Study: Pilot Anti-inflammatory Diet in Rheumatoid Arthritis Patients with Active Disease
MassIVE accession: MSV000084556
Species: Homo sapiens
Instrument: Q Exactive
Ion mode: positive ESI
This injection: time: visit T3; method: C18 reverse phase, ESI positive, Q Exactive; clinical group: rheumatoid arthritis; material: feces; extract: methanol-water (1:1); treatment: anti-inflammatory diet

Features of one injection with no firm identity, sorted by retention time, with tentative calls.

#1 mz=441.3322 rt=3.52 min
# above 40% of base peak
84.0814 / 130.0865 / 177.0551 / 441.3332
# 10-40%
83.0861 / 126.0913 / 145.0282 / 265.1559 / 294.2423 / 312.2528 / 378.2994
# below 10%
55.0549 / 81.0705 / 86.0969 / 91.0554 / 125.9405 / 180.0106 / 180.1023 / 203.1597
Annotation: Best ion formula, uncertain: C24H45N2O5+. A better scan would help confirm this. Estimated probability 0.72.
Peaks: 441.3332 C24H45N2O5+ precursor | 312.2528 C18H34NO3+ (C6H11NO2 lost) | 294.2423 C18H32NO2+ (C6H13NO3 lost) | 180.1023 C10H14NO2+ | 177.0551 C10H9O3+ | 145.0282 C9H5O2+ | 130.0865 C6H12NO2+ | 126.0913 C7H12NO+ | 91.0554 C7H7+ | 86.0969 C5H12N+ | 84.0814 C5H10N+ | 83.0861 C6H11+ | 81.0705 C6H9+ | 55.0549 C4H7+

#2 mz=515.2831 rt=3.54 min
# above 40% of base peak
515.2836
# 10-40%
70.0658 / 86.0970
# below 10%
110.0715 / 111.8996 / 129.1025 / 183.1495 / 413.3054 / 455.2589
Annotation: By mass alone: 129.1025 C6H13N2O+, 110.0715 C5H8N3+, 86.0970 C5H12N+, 70.0658 C4H8N+. Possible markers: 110.0715 (histidine immonium), 86.0970 (leucine or isoleucine immonium), 70.0658 (proline immonium).

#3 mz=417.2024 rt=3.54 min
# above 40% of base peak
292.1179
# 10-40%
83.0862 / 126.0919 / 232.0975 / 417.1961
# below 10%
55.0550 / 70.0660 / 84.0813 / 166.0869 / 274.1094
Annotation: By mass alone: 166.0869 C9H12NO2+, 126.0919 C7H12NO+, 84.0813 C5H10N+, 83.0862 C6H11+, 55.0550 C4H7+. Formula candidates: C22H29N2O6+ 0.36.

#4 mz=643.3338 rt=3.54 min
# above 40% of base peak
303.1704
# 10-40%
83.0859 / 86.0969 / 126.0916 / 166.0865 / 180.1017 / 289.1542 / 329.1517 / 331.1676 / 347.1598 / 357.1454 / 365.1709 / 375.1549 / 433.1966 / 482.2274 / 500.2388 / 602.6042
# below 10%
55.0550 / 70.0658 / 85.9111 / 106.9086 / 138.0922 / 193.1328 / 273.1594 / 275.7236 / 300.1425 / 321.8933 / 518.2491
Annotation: C33H47N4O9+; most likely C33H46N4O9 as [M+H]+. No structure assigned. Estimated probability 0.79.
Peaks: 518.2491 C26H36N3O8+ (C7H11NO lost) | 500.2388 C26H34N3O7+ (C7H13NO2 lost) | 482.2274 C23H34N2O9+• | 433.1966 C22H29N2O7+ | 375.1549 C19H23N2O6+ | 365.1709 C18H25N2O6+ | 357.1454 C19H21N2O5+ | 347.1598 C18H23N2O5+ | 331.1676 C21H21N3O+• | 329.1517 C21H19N3O+• | 303.1704 C17H23N2O3+ | 289.1542 C16H21N2O3+ | 273.1594 C16H21N2O2+ | 180.1017 C10H14NO2+ | 166.0865 C9H12NO2+ | 138.0922 C8H12NO+ | 126.0916 C7H12NO+ | 86.0969 C5H12N+ | 83.0859 C6H11+ | 70.0658 C4H8N+ | 55.0550 C4H7+

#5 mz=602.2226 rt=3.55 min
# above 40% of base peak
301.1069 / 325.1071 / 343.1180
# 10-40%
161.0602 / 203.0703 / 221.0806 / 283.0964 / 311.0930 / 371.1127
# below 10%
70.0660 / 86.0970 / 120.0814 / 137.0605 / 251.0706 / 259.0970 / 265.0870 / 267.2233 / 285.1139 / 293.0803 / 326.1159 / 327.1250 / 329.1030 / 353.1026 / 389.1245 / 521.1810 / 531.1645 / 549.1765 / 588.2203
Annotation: C30H36NO12+; most likely C30H32O12 as [M+NH4]+. No structure assigned. Estimated probability 0.85.
Peaks: 549.1765 C30H29O10+ (2 H2O + NH3 lost) | 531.1645 C30H27O9+ (H9NO3 lost) | 521.1810 C29H29O9+ (CH7NO3 lost) | 389.1245 C20H21O8+ | 371.1127 C20H19O7+ | 353.1026 C20H17O6+ | 343.1180 C19H19O6+ | 325.1071 C19H17O5+ | 311.0930 C18H15O5+ | 301.1069 C17H17O5+ | 293.0803 C18H13O4+ | 283.0964 C17H15O4+ | 265.0870 C17H13O3+ | 259.0970 C15H15O4+ | 251.0706 C16H11O3+ | 221.0806 C12H13O4+ | 203.0703 C12H11O3+ | 161.0602 C10H9O2+ | 137.0605 C8H9O2+

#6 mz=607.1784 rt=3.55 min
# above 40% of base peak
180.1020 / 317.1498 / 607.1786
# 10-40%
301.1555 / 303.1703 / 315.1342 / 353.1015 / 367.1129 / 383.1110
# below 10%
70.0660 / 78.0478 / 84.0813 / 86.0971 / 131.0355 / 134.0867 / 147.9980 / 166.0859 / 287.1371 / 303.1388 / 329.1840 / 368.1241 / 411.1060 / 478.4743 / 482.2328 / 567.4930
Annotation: Best ion formula, uncertain: C30H32NaO12+. This ion alone may not settle the call.

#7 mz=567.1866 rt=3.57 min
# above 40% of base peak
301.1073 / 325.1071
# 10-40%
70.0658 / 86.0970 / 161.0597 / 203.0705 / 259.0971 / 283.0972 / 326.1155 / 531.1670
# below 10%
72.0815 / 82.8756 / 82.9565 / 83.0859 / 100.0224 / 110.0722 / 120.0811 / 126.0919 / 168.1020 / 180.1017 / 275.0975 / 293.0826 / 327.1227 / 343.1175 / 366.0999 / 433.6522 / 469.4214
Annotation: Precursor loses 2 H2O to 531.1670. By mass alone: 126.0919 C7H12NO+, 120.0811 C8H10N+, 86.0970 C5H12N+, 83.0859 C6H11+, 72.0815 C4H10N+, 70.0658 C4H8N+. Possible markers: 86.0970 (leucine or isoleucine immonium).

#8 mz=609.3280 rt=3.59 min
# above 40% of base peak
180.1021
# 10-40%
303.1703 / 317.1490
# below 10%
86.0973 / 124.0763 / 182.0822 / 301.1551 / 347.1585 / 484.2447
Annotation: C33H45N4O7+; most likely C33H44N4O7 as [M+H]+. No structure assigned. Likely class: Tetrapyrroles and derivatives. Estimated probability 0.85.
Peaks: 317.1490 C17H21N2O4+ | 303.1703 C17H23N2O3+ | 301.1551 C17H21N2O3+ | 180.1021 C10H14NO2+ | 124.0763 C7H10NO+
Candidates for C33H44N4O7 [M+H]+, with the chance of each: CCC1=C(C)C(Cc2[nH]c(Cc3[nH]c(CC4NC(=O)C(C)=C4CCO)c(C)c3CCC(=O)O)c(CCC(=O)O)c2C)NC1=O, p=0.30 | CC=C1C(=O)NC(Cc2[nH]c(Cc3[nH]c(=CC4NC(=O)C(C)C4CC)c(=CO)c3CCC(=O)O)c(CCC(=O)O)c2C)C1C, p=0.04 | CCC1C(=O)NC(Cc2[nH]c(Cc3[nH]c(C=C4NC(=O)C(C)C4CC)c(C)c3CCC(=O)O)c(CCC(=O)O)c2C)C1=CO, p=0.04 | none of these, p=0.62

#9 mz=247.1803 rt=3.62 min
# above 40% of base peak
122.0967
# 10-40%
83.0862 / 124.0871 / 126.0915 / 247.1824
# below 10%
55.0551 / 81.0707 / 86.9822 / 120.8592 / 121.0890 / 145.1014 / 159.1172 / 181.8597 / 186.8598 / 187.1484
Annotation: Best ion formula, uncertain: C15H23N2O+. Estimated probability 0.74.
Peaks: 247.1824 C15H23N2O+ precursor | 126.0915 C7H12NO+ (C8H11N lost) | 122.0967 C8H12N+ (C7H11NO lost) | 83.0862 C6H11+ (C9H12N2O lost) | 81.0707 C6H9+ (C9H14N2O lost)

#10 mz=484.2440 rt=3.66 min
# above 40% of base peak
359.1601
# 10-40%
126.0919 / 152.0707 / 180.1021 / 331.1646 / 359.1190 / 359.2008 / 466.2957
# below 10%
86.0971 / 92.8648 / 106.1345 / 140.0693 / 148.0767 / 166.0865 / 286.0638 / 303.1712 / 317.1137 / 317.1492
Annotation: Best ion formula, uncertain: C26H34N3O6+. Estimated probability 0.77.
Peaks: 359.2008 C25H27O2+ (CH7N3O4 lost) | 359.1601 C19H23N2O5+ (C7H11NO lost) | 331.1646 C18H23N2O4+ (C8H11NO2 lost) | 317.1492 C17H21N2O4+ (C9H13NO2 lost) | 317.1137 C16H17N2O5+ (C10H17NO lost) | 303.1712 C17H23N2O3+ (C9H11NO3 lost) | 180.1021 C10H14NO2+ | 166.0865 C9H12NO2+ | 152.0707 C8H10NO2+ | 148.0767 C9H10NO+ | 126.0919 C7H12NO+ | 86.0971 C5H12N+

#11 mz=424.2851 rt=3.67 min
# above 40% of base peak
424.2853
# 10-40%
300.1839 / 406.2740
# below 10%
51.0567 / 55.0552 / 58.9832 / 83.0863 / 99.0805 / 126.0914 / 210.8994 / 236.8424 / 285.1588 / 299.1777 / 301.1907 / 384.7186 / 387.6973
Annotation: By mass alone: 126.0914 C7H12NO+, 99.0805 C6H11O+, 83.0863 C6H11+.

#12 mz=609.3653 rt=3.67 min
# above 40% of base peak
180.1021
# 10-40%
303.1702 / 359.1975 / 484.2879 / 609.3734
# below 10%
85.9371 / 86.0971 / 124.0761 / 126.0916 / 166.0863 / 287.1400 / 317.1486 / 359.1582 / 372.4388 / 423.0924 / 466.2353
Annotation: Best ion formula, uncertain: C34H49N4O6+. A better scan would help confirm this. Estimated probability 0.71.
Peaks: 359.1975 C20H27N2O4+ | 303.1702 C17H23N2O3+ | 287.1400 C16H19N2O3+ | 180.1021 C10H14NO2+ | 166.0863 C9H12NO2+ | 126.0916 C7H12NO+ | 124.0761 C7H10NO+
Candidates for C34H48N4O6 [M+H]+, with the chance of each: CCC1C(=O)NC(C(C)C2=NC(=Cc3[nH]c(CC4NC(=O)C(C)C4CC)c(C)c3CCC(=O)O)C(CCC(=O)O)=C2C)C1C, p=0.10 | none of these, p=0.90

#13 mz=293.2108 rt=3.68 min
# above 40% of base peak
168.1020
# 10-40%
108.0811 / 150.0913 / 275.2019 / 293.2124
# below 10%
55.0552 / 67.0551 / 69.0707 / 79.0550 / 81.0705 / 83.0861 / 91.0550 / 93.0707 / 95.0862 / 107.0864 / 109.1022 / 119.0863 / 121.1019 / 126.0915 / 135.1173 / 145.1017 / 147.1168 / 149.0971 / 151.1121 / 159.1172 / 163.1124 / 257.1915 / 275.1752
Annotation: The ion is C18H29O3+. Much of the strong signal is not assigned to this ion.

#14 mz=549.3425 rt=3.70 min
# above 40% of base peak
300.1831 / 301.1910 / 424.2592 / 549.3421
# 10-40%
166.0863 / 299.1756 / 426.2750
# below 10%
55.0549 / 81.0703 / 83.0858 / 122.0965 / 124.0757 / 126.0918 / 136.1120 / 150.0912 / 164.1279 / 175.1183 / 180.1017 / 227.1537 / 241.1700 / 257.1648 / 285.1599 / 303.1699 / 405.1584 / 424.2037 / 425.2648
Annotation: C32H45N4O4+; most likely C32H44N4O4 as [M+H]+. No structure assigned. Likely class: Tetrapyrroles and derivatives. Estimated probability 0.73.
Peaks: 549.3421 C32H45N4O4+ precursor | 426.2750 C25H36N3O3+ (C7H9NO lost) | 424.2592 C25H34N3O3+ (C7H11NO lost) | 301.1910 C18H25N2O2+ | 300.1831 C18H24N2O2+• | 299.1756 C18H23N2O2+ | 241.1700 C16H21N2+ | 180.1017 C10H14NO2+ | 166.0863 C9H12NO2+ | 136.1120 C9H14N+ | 126.0918 C7H12NO+ | 122.0965 C8H12N+ | 83.0858 C6H11+ | 81.0703 C6H9+

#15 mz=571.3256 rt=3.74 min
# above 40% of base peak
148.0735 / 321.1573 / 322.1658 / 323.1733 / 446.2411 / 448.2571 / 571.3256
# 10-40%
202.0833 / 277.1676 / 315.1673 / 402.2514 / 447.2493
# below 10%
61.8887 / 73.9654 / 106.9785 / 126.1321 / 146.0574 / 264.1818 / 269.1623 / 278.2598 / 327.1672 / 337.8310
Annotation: Best ion formula, uncertain: C32H44N4NaO4+. Estimated probability 0.66.
Peaks: 571.3256 C32H44N4NaO4+ precursor | 448.2571 C25H35N3NaO3+ (C7H9NO lost) | 447.2493 C25H34N3NaO3+• | 446.2411 C25H33N3NaO3+ (C7H11NO lost) | 402.2514 C24H33N3NaO+ (C8H11NO3 lost) | 327.1672 C17H24N2NaO3+ | 322.1658 C18H23N2NaO2+• | 315.1673 C16H24N2NaO3+ | 278.2598 C17H32N3+ | 148.0735 C7H11NNaO+ | 146.0574 C7H9NNaO+

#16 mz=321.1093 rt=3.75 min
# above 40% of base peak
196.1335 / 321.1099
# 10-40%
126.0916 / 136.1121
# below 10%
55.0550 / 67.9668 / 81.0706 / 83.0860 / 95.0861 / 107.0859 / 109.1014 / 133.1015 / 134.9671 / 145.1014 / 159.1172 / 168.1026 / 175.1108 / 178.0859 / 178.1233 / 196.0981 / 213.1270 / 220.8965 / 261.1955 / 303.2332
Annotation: The ion is C18H18NaO4+. This ion alone may not settle the call.

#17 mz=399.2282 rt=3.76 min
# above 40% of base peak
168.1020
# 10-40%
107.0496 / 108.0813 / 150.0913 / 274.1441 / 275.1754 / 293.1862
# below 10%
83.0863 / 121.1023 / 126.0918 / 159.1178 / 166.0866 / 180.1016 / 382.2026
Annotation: C23H31N2O4+; most likely C23H30N2O4 as [M+H]+. No structure assigned. Estimated probability 0.84.
Peaks: 293.1862 C16H25N2O3+ (C7H6O lost) | 275.1754 C16H23N2O2+ (C7H8O2 lost) | 274.1441 C16H20NO3+ (C7H11NO lost) | 168.1020 C9H14NO2+ | 150.0913 C9H12NO+ | 126.0918 C7H12NO+ | 108.0813 C7H10N+ | 107.0496 C7H7O+

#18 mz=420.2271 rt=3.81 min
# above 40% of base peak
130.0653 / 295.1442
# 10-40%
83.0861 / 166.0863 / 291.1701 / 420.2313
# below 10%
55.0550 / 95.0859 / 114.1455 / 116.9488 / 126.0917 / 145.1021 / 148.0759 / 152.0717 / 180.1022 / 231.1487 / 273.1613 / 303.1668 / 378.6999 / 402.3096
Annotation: By mass alone: 130.0653 C9H8N+, 126.0917 C7H12NO+, 83.0861 C6H11+. Possible markers: 130.0653 (indole methylene). Formula candidates: C25H30N3O3+ 0.19.

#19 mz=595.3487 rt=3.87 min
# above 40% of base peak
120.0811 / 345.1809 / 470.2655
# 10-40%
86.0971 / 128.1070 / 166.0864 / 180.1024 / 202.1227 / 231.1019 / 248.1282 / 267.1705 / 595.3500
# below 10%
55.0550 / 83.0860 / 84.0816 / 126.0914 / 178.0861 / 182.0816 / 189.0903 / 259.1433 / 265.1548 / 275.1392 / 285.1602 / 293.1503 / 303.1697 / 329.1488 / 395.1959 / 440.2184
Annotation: C33H47N4O6+; most likely C33H46N4O6 as [M+H]+. No structure assigned. Estimated probability 0.73.
Peaks: 595.3500 C33H47N4O6+ precursor | 470.2655 C26H36N3O5+ (C7H11NO lost) | 440.2184 C24H30N3O5+ (C9H17NO lost) | 395.1959 C23H27N2O4+ | 345.1809 C19H25N2O4+ | 303.1697 C17H23N2O3+ | 293.1503 C15H21N2O4+ | 267.1705 C14H23N2O3+ | 265.1548 C14H21N2O3+ | 248.1282 C14H18NO3+ | 231.1019 C14H15O3+ | 202.1227 C13H16NO+ | 182.0816 C9H12NO3+ | 180.1024 C10H14NO2+ | 178.0861 C10H12NO2+ | 166.0864 C9H12NO2+ | 128.1070 C7H14NO+ | 126.0914 C7H12NO+ | 120.0811 C8H10N+ | 86.0971 C5H12N+ | 84.0816 C5H10N+ | 83.0860 C6H11+ | 55.0550 C4H7+
